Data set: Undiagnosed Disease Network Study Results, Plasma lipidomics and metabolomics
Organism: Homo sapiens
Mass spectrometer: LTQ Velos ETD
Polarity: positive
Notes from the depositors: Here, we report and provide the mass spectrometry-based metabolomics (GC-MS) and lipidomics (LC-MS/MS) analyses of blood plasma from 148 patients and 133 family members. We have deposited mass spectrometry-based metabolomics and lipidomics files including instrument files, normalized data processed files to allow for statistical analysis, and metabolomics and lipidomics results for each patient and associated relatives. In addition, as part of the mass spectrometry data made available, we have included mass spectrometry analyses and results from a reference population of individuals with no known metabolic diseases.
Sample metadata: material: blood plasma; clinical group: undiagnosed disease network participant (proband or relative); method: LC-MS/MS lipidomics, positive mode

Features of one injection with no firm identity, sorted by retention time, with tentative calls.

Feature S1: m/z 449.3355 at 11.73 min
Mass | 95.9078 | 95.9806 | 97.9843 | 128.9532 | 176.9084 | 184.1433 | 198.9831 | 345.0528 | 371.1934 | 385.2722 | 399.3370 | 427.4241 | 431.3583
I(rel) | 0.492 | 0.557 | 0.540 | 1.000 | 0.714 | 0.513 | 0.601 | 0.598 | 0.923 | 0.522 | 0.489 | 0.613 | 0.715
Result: Tentative composition C26H45N2O4+. A better scan would help confirm this. Some main peaks are unassigned, so the spectrum may be mixed.

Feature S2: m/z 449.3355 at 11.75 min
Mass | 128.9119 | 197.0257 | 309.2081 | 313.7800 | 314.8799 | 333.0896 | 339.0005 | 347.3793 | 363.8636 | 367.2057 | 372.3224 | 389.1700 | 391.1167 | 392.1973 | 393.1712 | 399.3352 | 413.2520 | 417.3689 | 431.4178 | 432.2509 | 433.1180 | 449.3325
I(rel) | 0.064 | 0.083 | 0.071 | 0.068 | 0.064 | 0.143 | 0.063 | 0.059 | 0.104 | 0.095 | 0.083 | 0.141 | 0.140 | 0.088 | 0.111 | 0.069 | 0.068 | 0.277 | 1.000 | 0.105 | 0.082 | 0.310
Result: Tentative composition C26H45N2O4+. A better scan would help confirm this. Some main peaks are unassigned, so the spectrum may be mixed.

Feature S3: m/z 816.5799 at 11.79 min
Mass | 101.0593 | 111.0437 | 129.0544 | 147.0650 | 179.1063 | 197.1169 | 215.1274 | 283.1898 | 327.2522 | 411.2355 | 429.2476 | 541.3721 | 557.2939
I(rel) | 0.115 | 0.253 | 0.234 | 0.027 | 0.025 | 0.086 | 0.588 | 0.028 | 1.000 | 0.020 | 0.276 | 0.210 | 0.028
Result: Fragments with one fitting formula: 129.0544 C6H9O3+, 111.0437 C6H7O2+, 101.0593 C5H9O2+.

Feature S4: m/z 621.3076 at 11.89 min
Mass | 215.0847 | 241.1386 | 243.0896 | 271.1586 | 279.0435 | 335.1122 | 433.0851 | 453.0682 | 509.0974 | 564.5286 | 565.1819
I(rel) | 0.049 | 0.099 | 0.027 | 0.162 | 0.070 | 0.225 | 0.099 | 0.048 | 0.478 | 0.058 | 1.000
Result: Ion formula C33H51O7P2+; adduct and structure open. A better scan would help confirm this. Some main peaks are unassigned, so the spectrum may be mixed.

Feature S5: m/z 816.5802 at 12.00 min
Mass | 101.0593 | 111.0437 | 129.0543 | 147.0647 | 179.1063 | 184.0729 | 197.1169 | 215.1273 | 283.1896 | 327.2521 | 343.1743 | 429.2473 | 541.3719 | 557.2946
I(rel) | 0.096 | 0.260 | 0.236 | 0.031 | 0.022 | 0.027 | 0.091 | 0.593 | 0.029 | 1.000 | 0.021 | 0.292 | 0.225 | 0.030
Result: Fragments with one fitting formula: 129.0543 C6H9O3+, 111.0437 C6H7O2+, 101.0593 C5H9O2+.

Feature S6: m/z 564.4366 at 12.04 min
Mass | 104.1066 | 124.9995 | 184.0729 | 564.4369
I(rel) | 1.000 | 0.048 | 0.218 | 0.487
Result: Peaks explained: 184.0729 C5H15NO4P+, 124.9995 C2H6O4P+, 104.1066 C5H14NO+. Likely formula C30H62NO6P ([M+H]+, ion C30H63NO6P+). Likely class: Glycerophospholipids. (p = 0.94)

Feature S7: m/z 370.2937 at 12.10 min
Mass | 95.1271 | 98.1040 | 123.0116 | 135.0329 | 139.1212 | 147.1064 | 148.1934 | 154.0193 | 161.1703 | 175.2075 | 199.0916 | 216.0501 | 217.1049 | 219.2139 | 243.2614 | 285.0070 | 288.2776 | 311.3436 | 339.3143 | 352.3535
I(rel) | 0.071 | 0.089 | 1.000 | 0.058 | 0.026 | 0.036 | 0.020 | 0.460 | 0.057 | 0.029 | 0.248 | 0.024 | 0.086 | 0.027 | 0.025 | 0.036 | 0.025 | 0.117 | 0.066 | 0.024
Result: Tentative composition C21H40NO4+. A better scan would help confirm this. Some main peaks are unassigned, so the spectrum may be mixed.

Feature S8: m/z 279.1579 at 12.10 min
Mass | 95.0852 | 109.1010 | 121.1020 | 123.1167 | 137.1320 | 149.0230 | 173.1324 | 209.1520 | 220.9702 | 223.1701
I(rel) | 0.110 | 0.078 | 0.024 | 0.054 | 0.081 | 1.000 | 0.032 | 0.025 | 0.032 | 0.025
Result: Main product ions: 149.0230 C8H5O3+, 137.1320 C10H17+, 95.0852 C7H11+. Tentatively Dibutyl phthalate, CCCCOC(=O)c1ccccc1C(=O)OCCCC or a related isomer (C16H22O4, [M+H]+). Likely class: Benzene and substituted derivatives. (p = 0.50).
Ranked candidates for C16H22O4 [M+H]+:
Dibutyl phthalate, CCCCOC(=O)c1ccccc1C(=O)OCCCC 0.50
Diisobutyl phthalate, CC(C)COC(=O)c1ccccc1C(=O)OCC(C)C 0.07
MEHP, CCCCC(CC)COC(=O)c1ccccc1C(=O)O 0.05
something else 0.38

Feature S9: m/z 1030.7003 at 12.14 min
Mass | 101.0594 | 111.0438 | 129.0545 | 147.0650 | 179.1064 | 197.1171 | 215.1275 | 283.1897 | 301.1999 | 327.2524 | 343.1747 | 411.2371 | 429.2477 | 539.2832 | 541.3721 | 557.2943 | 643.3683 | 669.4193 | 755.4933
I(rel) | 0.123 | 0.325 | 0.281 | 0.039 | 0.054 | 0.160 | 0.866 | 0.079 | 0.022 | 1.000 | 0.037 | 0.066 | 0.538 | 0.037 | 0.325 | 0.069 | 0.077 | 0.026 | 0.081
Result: Fragments with one fitting formula: 129.0545 C6H9O3+, 111.0438 C6H7O2+, 101.0594 C5H9O2+.

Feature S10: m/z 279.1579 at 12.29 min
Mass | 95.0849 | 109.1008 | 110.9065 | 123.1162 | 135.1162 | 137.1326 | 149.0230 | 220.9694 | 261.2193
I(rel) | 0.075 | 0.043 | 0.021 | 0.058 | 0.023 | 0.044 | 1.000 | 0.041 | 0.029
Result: Fragment formulas: 149.0230 C8H5O3+, 137.1326 C10H17+, 123.1162 C9H15+, 95.0849 C7H11+. Tentatively Dibutyl phthalate, CCCCOC(=O)c1ccccc1C(=O)OCCCC or a related isomer (C16H22O4, [M+H]+). (p = 0.51).
Ranked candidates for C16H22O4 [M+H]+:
Dibutyl phthalate, CCCCOC(=O)c1ccccc1C(=O)OCCCC 0.51
Diisobutyl phthalate, CC(C)COC(=O)c1ccccc1C(=O)OCC(C)C 0.07
MEHP, CCCCC(CC)COC(=O)c1ccccc1C(=O)O 0.05
something else 0.37

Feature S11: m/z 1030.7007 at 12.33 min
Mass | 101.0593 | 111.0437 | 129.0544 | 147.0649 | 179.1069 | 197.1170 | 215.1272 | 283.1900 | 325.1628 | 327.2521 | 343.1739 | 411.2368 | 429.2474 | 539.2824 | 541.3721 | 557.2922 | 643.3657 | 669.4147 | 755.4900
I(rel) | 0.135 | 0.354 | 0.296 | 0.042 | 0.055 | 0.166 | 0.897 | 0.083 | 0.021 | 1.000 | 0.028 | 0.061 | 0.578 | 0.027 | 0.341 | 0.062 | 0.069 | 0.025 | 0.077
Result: Fragments with one fitting formula: 129.0544 C6H9O3+, 111.0437 C6H7O2+, 101.0593 C5H9O2+.

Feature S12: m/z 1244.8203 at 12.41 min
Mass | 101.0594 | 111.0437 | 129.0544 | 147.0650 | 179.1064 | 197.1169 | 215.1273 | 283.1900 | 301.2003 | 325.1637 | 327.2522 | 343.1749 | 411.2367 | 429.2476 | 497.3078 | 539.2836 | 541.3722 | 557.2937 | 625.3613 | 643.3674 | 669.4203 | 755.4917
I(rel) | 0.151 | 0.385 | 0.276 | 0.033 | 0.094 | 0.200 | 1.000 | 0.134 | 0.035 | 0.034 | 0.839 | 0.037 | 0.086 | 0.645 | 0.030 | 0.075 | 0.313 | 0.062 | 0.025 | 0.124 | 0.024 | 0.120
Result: Fragments with one fitting formula: 129.0544 C6H9O3+, 111.0437 C6H7O2+, 101.0594 C5H9O2+.

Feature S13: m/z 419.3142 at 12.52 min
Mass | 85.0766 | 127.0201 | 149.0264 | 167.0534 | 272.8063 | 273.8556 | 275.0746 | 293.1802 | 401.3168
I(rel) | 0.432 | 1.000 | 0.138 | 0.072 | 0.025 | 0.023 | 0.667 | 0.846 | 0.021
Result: Tentative composition C26H43O4+. A better scan would help confirm this. Some main peaks are unassigned, so the spectrum may be mixed.

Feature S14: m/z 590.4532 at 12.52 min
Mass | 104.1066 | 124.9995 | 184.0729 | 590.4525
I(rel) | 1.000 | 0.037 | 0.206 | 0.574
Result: Fragment formulas: 184.0729 C5H15NO4P+, 104.1066 C5H14NO+. A weak lead: LPC O-24:2, C32H64NO6P, [M+H]+. (p = 0.67)

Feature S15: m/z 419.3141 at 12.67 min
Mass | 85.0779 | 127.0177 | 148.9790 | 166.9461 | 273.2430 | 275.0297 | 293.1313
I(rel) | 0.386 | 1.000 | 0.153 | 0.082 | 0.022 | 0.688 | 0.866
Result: Ion formula C26H43O4+; adduct and structure open. A better scan would help confirm this. Some main peaks are unassigned, so the spectrum may be mixed.

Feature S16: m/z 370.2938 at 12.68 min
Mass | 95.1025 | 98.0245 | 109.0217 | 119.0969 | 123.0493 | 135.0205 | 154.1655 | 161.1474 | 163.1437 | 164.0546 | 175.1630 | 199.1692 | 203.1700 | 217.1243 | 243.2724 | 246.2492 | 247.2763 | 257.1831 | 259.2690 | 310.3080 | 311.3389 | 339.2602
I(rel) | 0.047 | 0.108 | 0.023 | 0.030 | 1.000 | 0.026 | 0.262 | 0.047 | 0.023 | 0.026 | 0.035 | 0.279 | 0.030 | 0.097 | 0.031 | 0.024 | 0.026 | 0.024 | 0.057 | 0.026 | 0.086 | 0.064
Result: Tentative composition C21H40NO4+. A better scan would help confirm this.

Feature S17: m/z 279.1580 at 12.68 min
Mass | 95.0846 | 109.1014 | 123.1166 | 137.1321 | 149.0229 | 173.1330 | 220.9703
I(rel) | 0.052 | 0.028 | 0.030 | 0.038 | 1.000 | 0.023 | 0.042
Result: Main product ions: 149.0229 C8H5O3+, 95.0846 C7H11+. Tentatively Dibutyl phthalate, CCCCOC(=O)c1ccccc1C(=O)OCCCC or a related isomer (C16H22O4, [M+H]+). (p = 0.51).
Ranked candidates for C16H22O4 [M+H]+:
Dibutyl phthalate, CCCCOC(=O)c1ccccc1C(=O)OCCCC 0.51
Diisobutyl phthalate, CC(C)COC(=O)c1ccccc1C(=O)OCC(C)C 0.07
MEHP, CCCCC(CC)COC(=O)c1ccccc1C(=O)O 0.05
something else 0.37

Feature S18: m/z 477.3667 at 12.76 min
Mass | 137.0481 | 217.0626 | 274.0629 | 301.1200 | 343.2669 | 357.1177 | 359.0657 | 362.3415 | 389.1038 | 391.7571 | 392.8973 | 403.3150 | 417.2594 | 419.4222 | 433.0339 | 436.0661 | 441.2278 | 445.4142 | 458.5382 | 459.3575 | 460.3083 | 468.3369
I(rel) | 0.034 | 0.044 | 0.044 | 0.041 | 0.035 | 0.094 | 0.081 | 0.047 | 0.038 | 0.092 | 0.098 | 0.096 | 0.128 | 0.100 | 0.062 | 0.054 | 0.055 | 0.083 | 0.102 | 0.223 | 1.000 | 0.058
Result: Losses from the precursor: H2O to 459.3575. Tentative composition C28H49N2O4+. A better scan would help confirm this. Some main peaks are unassigned, so the spectrum may be mixed.

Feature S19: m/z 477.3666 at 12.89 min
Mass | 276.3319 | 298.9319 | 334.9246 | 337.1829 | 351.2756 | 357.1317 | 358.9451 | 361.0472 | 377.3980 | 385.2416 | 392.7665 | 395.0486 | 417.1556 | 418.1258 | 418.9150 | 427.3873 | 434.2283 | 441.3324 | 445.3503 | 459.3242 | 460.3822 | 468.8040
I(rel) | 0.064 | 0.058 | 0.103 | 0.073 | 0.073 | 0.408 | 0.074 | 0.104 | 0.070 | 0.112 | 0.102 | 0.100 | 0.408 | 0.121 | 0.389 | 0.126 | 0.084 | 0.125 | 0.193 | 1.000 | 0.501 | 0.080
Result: Tentative composition C28H49N2O4+. A better scan would help confirm this. Some main peaks are unassigned, so the spectrum may be mixed.

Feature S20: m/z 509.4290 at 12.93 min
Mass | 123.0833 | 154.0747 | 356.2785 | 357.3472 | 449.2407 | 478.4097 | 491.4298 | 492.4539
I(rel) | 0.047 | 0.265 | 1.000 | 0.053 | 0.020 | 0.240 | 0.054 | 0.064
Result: Tentative formulas, best first: C30H57N2O4+, score 0.29.

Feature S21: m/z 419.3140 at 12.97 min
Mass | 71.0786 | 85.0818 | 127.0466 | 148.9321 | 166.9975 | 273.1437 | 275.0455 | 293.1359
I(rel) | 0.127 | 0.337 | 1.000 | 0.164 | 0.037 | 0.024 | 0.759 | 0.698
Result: Tentative composition C26H43O4+. A better scan would help confirm this. Some main peaks are unassigned, so the spectrum may be mixed.

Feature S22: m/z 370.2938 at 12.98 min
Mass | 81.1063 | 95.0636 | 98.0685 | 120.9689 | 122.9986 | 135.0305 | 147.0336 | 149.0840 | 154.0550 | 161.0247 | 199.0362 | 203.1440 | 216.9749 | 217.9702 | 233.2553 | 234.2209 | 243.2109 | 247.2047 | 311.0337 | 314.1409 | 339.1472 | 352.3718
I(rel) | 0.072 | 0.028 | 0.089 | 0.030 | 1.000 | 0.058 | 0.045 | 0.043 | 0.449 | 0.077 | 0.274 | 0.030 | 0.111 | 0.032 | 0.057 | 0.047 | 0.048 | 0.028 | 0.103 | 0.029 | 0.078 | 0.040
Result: Tentative composition C21H40NO4+. A better scan would help confirm this. Some main peaks are unassigned, so the spectrum may be mixed.
